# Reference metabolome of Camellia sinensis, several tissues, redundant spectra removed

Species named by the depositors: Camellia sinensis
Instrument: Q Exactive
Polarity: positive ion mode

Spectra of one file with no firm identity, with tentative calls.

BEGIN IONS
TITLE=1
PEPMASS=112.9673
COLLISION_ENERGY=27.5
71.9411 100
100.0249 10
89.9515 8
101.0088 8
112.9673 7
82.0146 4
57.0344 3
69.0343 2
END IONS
Likely inorganic or metal-containing ion.

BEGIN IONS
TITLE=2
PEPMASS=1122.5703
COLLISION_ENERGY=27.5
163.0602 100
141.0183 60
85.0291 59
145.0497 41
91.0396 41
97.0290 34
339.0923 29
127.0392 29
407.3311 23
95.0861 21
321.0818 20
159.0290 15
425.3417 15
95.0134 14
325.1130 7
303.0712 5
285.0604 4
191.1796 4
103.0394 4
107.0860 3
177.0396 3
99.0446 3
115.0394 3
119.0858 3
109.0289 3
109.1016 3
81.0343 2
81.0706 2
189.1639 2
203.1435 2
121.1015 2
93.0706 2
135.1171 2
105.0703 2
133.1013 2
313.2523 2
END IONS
[M+NH4]+ of C53H84O24; a weak lead is CC1(C)CCC2C(=O)CC3(C)C(=CCC4C5(C)CCC(OC6OC(C(=O)O)C(OC7OC(CO)C(O)C(O)C7OC7OC(CO)C(O)C(O)C7O)C(O)C6OC6OC(CO)C(O)C(O)C6O)C(C)(C)C5CCC43C)C2(O)C1 or something close to it. Likely class: Organooxygen compounds.
Assigned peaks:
  85.0291 = C4H5O2+
  91.0396 = C3H7O3+
  95.0134 = C5H3O2+
  95.0861 = C7H11+
  97.0290 = C5H5O2+
  127.0392 = C6H7O3+
  141.0183 = C6H5O4+
  145.0497 = C6H9O4+
  159.0290 = C6H7O5+
  163.0602 = C6H11O5+
  285.0604 = C12H13O8+
  303.0712 = C12H15O9+
  321.0818 = C12H17O10+
  325.1130 = C12H21O10+
  339.0923 = C12H19O11+
  407.3311 = C29H43O+
  425.3417 = C29H45O2+
Possible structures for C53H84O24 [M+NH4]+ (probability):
  Camellidin II, CC1(C)CCC2C(=O)CC3(C)C(=CCC4C5(C)CCC(OC6OC(C(=O)O)C(O)C(OC7OC(CO)C(O)C(O)C7OC7OC(CO)C(O)C(O)C7O)C6OC6OC(CO)C(O)C(O)C6O)C(C)(C)C5CCC43C)C2(O)C1, p=0.20
  Camellioside a, CC1(C)CCC2(O)C(=O)CC3(C)C(=CCC4C5(C)CCC(OC6OC(C(=O)O)C(O)C(OC7OC(CO)C(O)C(O)C7OC7OC(CO)C(O)C(O)C7O)C6OC6OC(CO)C(O)C(O)C6O)C(C)(C)C5CCC43C)C2C1, p=0.16
  CC1(C)CCC2C(=O)CC3(C)C(=CCC4C5(C)CCC(OC6OC(C(=O)O)C(O)C(O)C6OC6OC(CO)C(OC7OC(CO)C(O)C(O)C7OC7OC(CO)C(O)C(O)C7O)C(O)C6O)C(C)(C)C5CCC43C)C2(O)C1, p=0.06
  CC1(C)CCC2C(=O)CC3(C)C(=CCC4C5(C)CCC(OC6OC(C(=O)O)C(OC7OC(CO)C(O)C(O)C7OC7OC(CO)C(O)C(O)C7O)C(O)C6OC6OC(CO)C(O)C(O)C6O)C(C)(C)C5CCC43C)C2(O)C1, p=0.03
  CC1(C)CC(OC2OCC(O)C(O)C2O)C2(C)CCC3(C)C(=CC(=O)C4C5(C)CCC(OC6OC(C(=O)O)C(O)C(O)C6OC6OC(CO)C(O)C(OC7OC(CO)C(O)C(O)C7O)C6O)C(C)(CO)C5CCC43C)C2C1, p=0.03
  other, p=0.52

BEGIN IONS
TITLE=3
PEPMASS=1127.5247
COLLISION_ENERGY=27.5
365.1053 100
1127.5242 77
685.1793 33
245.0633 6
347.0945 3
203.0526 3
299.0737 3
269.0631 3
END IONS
[M+Na]+ of C53H84O24; a weak lead is Camellidin II, CC1(C)CCC2C(=O)CC3(C)C(=CCC4C5(C)CCC(OC6OC(C(=O)O)C(O)C(OC7OC(CO)C(O)C(O)C7OC7OC(CO)C(O)C(O)C7O)C6OC6OC(CO)C(O)C(O)C6O)C(C)(C)C5CCC43C)C2(O)C1 or something close to it. Likely class: Organooxygen compounds.
Assigned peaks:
  245.0633 = C8H14NaO7+
  365.1053 = C12H22NaO11+
  685.1793 = C24H38NaO21+
  1127.5242 = C53H84NaO24+ (precursor)
Possible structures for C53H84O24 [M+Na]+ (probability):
  Camellidin II, CC1(C)CCC2C(=O)CC3(C)C(=CCC4C5(C)CCC(OC6OC(C(=O)O)C(O)C(OC7OC(CO)C(O)C(O)C7OC7OC(CO)C(O)C(O)C7O)C6OC6OC(CO)C(O)C(O)C6O)C(C)(C)C5CCC43C)C2(O)C1, p=0.39
  Camellioside a, CC1(C)CCC2(O)C(=O)CC3(C)C(=CCC4C5(C)CCC(OC6OC(C(=O)O)C(O)C(OC7OC(CO)C(O)C(O)C7OC7OC(CO)C(O)C(O)C7O)C6OC6OC(CO)C(O)C(O)C6O)C(C)(C)C5CCC43C)C2C1, p=0.16
  CC1(C)CCC2C(=O)CC3(C)C(=CCC4C5(C)CCC(OC6OC(C(=O)O)C(OC7OC(CO)C(O)C(O)C7OC7OC(CO)C(O)C(O)C7O)C(O)C6OC6OC(CO)C(O)C(O)C6O)C(C)(C)C5CCC43C)C2(O)C1, p=0.07
  CC1(C)CCC2C(=O)CC3(C)C(=CCC4C5(C)CCC(OC6OC(C(=O)O)C(O)C(O)C6OC6OC(CO)C(OC7OC(CO)C(O)C(O)C7OC7OC(CO)C(O)C(O)C7O)C(O)C6O)C(C)(C)C5CCC43C)C2(O)C1, p=0.06
  other, p=0.32

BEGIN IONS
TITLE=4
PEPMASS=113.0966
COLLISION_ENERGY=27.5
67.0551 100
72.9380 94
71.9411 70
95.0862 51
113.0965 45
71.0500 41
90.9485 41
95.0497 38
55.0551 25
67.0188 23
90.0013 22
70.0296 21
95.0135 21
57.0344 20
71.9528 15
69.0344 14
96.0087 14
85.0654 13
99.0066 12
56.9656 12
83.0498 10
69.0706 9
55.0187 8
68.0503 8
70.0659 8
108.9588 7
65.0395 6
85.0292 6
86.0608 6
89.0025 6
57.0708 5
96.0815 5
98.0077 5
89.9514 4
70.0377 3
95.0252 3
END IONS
Ion formula probably C7H13O+. This spectrum alone may not be enough to confirm it.

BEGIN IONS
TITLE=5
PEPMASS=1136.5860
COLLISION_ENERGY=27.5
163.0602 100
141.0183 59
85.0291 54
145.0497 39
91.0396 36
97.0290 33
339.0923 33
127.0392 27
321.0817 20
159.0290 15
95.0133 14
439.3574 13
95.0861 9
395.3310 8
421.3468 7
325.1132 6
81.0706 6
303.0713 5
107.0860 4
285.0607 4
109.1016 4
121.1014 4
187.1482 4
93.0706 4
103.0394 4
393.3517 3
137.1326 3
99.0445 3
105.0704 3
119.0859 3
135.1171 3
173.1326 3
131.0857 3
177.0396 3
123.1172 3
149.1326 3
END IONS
[M+NH4]+ of C54H86O24; a weak lead is Calendulaglycoside A, CC1(C)CCC2(C(=O)OC3OC(CO)C(O)C(O)C3O)CCC3(C)C(=CCC4C5(C)CCC(OC6OC(C(=O)O)C(O)C(OC7OC(CO)C(O)C(O)C7O)C6OC6OC(CO)C(O)C(O)C6O)C(C)(C)C5CCC43C)C2C1 or something close to it. Likely class: Prenol lipids.
Assigned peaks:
  81.0706 = C6H9+
  85.0291 = C4H5O2+
  91.0396 = C3H7O3+
  95.0133 = C5H3O2+
  95.0861 = C7H11+
  97.0290 = C5H5O2+
  107.0860 = C8H11+
  109.1016 = C8H13+
  121.1014 = C9H13+
  127.0392 = C6H7O3+
  141.0183 = C6H5O4+
  145.0497 = C6H9O4+
  159.0290 = C6H7O5+
  163.0602 = C6H11O5+
  285.0607 = C12H13O8+
  303.0713 = C12H15O9+
  321.0817 = C12H17O10+
  325.1132 = C12H21O10+
  339.0923 = C12H19O11+
  395.3310 = C28H43O+
  421.3468 = C30H45O+
  439.3574 = C30H47O2+
Possible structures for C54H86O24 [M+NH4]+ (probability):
  Calendulaglycoside A, CC1(C)CCC2(C(=O)OC3OC(CO)C(O)C(O)C3O)CCC3(C)C(=CCC4C5(C)CCC(OC6OC(C(=O)O)C(O)C(OC7OC(CO)C(O)C(O)C7O)C6OC6OC(CO)C(O)C(O)C6O)C(C)(C)C5CCC43C)C2C1, p=0.20
  CC1(C)CCC2(C(=O)OC3OC(CO)C(O)C(O)C3O)CCC3(C)C(=CCC4C5(C)CCC(OC6OC(C(=O)O)C(OC7OC(CO)C(O)C(O)C7O)C(OC7OC(CO)C(O)C(O)C7O)C6O)C(C)(C)C5CCC43C)C2C1, p=0.13
  CC1(C)CCC2(CO)C(=O)CC3(C)C(=CCC4C5(C)CCC(OC6OC(C(=O)O)C(O)C(OC7OC(CO)C(O)C(O)C7OC7OC(CO)C(O)C(O)C7O)C6OC6OC(CO)C(O)C(O)C6O)C(C)(C)C5CCC43C)C2C1, p=0.12
  Sandrosaponin IX, CC1(C)CCC2(C(=O)OC3OC(CO)C(O)C(O)C3O)CCC3(C)C(=CCC4C5(C)CCC(OC6OC(C(=O)O)C(O)C(O)C6OC6OC(CO)C(O)C(O)C6OC6OC(CO)C(O)C(O)C6O)C(C)(C)C5CCC43C)C2C1, p=0.11
  other, p=0.44

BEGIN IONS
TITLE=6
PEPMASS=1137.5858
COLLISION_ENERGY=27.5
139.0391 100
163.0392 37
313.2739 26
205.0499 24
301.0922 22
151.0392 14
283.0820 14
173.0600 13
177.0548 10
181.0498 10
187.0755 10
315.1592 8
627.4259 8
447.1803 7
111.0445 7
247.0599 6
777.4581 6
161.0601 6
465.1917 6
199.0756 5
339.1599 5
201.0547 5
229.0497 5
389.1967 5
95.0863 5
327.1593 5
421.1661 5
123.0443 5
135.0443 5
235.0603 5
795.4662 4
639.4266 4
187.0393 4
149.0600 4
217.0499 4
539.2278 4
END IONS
By mass alone: 139.0391 C7H7O3+, 111.0445 C6H7O2+.

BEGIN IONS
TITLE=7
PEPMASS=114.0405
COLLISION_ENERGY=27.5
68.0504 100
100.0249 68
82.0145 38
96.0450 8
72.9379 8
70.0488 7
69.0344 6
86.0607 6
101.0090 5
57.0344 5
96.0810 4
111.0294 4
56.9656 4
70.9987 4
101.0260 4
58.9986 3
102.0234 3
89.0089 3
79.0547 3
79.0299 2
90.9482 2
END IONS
Probably not a sample metabolite as such: magnesium adduct ion, MgC3H8NO2+.

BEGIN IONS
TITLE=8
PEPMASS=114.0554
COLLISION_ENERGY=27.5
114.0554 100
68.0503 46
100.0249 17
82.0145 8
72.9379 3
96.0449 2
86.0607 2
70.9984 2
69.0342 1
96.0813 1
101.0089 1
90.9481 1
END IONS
C5H8NO2+; most likely C5H7NO2 as [M+H]+. No structure assigned.
Assigned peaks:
  68.0503 = C4H6N+ (CH2O2 lost)
  86.0607 = C4H8NO+ (CO lost)
  96.0449 = C5H6NO+ (H2O lost)
  114.0554 = C5H8NO2+ (precursor)

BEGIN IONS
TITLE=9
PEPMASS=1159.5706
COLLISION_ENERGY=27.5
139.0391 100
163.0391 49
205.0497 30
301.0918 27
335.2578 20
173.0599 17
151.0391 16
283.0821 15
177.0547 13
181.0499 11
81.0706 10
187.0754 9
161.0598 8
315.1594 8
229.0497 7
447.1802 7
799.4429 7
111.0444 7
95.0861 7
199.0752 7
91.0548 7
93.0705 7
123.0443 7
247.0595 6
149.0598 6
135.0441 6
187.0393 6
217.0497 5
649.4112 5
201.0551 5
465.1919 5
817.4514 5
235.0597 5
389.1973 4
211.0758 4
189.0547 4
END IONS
By mass alone: 139.0391 C7H7O3+, 123.0443 C7H7O2+, 111.0444 C6H7O2+, 95.0861 C7H11+, 93.0705 C7H9+, 91.0548 C7H7+, 81.0706 C6H9+.

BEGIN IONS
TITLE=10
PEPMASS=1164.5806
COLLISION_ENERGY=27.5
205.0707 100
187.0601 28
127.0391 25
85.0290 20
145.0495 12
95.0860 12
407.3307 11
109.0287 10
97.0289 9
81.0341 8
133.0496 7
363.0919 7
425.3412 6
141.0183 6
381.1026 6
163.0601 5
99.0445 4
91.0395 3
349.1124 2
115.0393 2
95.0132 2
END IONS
[M+NH4]+ of C55H86O25; a weak lead is Camellioside B, CC(=O)OC1C(CO)OC(OC2C(OC3CCC4(C)C(CCC5(C)C4CC=C4C6CC(C)(C)CCC6(O)C(=O)CC45C)C3(C)C)OC(C(=O)O)C(O)C2OC2OC(CO)C(O)C(O)C2OC2OC(CO)C(O)C(O)C2O)C(O)C1O or something close to it.
Assigned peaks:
  81.0341 = C5H5O+
  85.0290 = C4H5O2+
  95.0860 = C7H11+
  97.0289 = C5H5O2+
  99.0445 = C5H7O2+
  109.0287 = C6H5O2+
  127.0391 = C6H7O3+
  133.0496 = C5H9O4+
  141.0183 = C6H5O4+
  145.0495 = C6H9O4+
  163.0601 = C6H11O5+
  187.0601 = C8H11O5+
  205.0707 = C8H13O6+
  363.0919 = C14H19O11+
  381.1026 = C14H21O12+
  407.3307 = C29H43O+
  425.3412 = C29H45O2+
Possible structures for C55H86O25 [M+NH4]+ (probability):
  Camellioside B, CC(=O)OC1C(CO)OC(OC2C(OC3CCC4(C)C(CCC5(C)C4CC=C4C6CC(C)(C)CCC6(O)C(=O)CC45C)C3(C)C)OC(C(=O)O)C(O)C2OC2OC(CO)C(O)C(O)C2OC2OC(CO)C(O)C(O)C2O)C(O)C1O, p=0.15
  CC(=O)OCC1OC(OC2C(OC3CCC4(C)C(CCC5(C)C4CC=C4C6CC(C)(C)CCC6(O)C(=O)CC45C)C3(C)C)OC(C(=O)O)C(O)C2OC2OC(CO)C(O)C(O)C2OC2OC(CO)C(O)C(O)C2O)C(O)C(O)C1O (in silico), p=0.05
  other, p=0.80

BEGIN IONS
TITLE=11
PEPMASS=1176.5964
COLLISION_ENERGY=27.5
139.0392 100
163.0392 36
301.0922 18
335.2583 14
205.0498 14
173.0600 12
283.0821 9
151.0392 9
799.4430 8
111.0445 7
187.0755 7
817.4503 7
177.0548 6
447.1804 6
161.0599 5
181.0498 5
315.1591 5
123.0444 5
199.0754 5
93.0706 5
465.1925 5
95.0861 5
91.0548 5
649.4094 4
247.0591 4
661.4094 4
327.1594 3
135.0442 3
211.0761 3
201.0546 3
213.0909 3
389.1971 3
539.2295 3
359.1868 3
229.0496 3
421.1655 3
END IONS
By mass alone: 139.0392 C7H7O3+, 123.0444 C7H7O2+, 111.0445 C6H7O2+.

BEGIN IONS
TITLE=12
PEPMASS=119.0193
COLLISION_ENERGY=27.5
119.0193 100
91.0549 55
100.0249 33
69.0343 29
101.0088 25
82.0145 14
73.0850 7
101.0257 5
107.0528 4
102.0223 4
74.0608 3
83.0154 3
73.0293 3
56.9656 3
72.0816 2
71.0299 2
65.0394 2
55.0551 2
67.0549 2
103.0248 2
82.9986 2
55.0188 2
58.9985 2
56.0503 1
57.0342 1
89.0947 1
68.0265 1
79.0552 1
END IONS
Precursor loses H2O to 101.0088.

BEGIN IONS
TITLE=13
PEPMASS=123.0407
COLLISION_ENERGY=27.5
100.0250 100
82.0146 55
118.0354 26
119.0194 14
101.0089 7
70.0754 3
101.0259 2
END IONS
Probably not a sample metabolite as such: magnesium adduct ion, MgC4H7N2O+.

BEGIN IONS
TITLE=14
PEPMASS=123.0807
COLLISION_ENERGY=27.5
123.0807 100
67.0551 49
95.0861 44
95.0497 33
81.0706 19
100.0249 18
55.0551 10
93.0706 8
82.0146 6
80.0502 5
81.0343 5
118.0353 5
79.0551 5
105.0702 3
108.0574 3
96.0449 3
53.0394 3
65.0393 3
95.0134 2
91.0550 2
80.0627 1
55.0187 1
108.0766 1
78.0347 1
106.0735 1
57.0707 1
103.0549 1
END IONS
C8H11O+; most likely C8H10O as [M+H]+. No structure assigned.
Assigned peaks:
  53.0394 = C4H5+ (C4H6O lost)
  55.0551 = C4H7+ (C4H4O lost)
  65.0393 = C5H5+ (C3H6O lost)
  67.0551 = C5H7+ (C3H4O lost)
  79.0551 = C6H7+ (C2H4O lost)
  81.0343 = C5H5O+ (C3H6 lost)
  81.0706 = C6H9+ (C2H2O lost)
  93.0706 = C7H9+ (CH2O lost)
  95.0497 = C6H7O+ (C2H4 lost)
  95.0861 = C7H11+ (CO lost)
  105.0702 = C8H9+ (H2O lost)
  123.0807 = C8H11O+ (precursor)

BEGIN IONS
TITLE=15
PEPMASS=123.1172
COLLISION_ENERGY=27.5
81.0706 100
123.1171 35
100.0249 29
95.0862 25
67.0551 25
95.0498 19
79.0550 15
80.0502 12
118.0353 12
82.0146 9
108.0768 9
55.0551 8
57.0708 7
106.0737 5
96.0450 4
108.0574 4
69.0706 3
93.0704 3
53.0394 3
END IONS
Ion formula probably C9H15+. This spectrum alone may not be enough to confirm it.
Assigned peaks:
  55.0551 = C4H7+ (C5H8 lost)
  57.0708 = C4H9+ (C5H6 lost)
  67.0551 = C5H7+ (C4H8 lost)
  79.0550 = C6H7+ (C3H8 lost)
  81.0706 = C6H9+ (C3H6 lost)
  95.0862 = C7H11+ (C2H4 lost)
  123.1171 = C9H15+ (precursor)

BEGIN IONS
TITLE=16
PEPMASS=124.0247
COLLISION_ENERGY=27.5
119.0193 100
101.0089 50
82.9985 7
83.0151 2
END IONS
Probably not a sample metabolite as such: magnesium adduct ion, MgC4H6NO2+.
